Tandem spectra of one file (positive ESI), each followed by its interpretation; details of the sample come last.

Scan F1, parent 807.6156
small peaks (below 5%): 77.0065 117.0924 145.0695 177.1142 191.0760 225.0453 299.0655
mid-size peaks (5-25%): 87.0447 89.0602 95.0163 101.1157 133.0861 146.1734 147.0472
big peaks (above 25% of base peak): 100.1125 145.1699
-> Best ion formula, uncertain: C42H88NaO12+. This ion alone may not settle the call. Much of the strong signal is not assigned to this ion. It comes off at 6.1 min.

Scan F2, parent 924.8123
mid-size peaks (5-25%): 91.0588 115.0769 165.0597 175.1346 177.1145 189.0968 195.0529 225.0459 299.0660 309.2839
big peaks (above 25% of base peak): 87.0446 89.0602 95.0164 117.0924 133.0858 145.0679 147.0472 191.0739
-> Low-mass fragments fit 89.0602 C4H9O2+, 87.0446 C4H7O2+. Commonly read as 89.0602 (polyethylene glycol unit), though other structures fit. No formula scored well. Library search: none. It comes off at 6.2 min.

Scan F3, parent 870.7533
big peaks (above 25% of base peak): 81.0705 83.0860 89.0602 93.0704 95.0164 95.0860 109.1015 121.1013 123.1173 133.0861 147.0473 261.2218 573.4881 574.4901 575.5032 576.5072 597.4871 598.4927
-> Best ion formula, uncertain: C55H100NO6+. It comes off at 6.3 min.

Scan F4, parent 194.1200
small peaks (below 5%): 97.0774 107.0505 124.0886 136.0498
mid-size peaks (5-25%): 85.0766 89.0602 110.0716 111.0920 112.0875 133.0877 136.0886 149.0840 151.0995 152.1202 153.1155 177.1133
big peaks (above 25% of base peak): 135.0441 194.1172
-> Low-mass fragments fit 89.0602 C4H9O2+. Commonly read as 89.0602 (polyethylene glycol unit), though other structures fit. No formula scored well. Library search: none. It comes off at 7.0 min.

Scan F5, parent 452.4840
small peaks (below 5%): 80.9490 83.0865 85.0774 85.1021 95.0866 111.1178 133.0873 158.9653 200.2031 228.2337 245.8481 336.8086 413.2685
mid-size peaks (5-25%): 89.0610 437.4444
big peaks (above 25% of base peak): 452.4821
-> Low-mass fragments fit 111.1178 C8H15+, 85.1021 C6H13+, 83.0865 C6H11+. No formula scored well. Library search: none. It comes off at 7.1 min.

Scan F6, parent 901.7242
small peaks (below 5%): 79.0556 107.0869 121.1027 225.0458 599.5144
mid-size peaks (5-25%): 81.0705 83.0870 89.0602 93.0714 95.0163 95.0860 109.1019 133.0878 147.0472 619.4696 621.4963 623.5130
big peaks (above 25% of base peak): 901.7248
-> The ion is C57H98NaO6+. A better scan would help confirm this. It comes off at 7.1 min.

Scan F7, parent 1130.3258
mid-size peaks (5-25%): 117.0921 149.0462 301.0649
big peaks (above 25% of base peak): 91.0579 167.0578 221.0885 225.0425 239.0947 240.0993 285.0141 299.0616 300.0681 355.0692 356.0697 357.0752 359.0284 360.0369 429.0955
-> Likely siloxane background ion. It comes off at 7.6 min.

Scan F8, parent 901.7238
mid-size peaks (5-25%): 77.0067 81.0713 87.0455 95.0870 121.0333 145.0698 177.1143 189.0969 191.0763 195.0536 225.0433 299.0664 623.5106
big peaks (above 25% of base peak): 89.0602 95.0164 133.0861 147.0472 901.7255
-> The ion is C57H98NaO6+. A better scan would help confirm this. It comes off at 7.7 min.

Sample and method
Listed for the study as a whole: Homo sapiens, environmental samples
Instrument: Orbitrap (Q-Exactive)
Preparation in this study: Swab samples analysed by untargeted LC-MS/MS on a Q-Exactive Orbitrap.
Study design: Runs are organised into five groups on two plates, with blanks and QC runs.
Sample metadata: material: swab
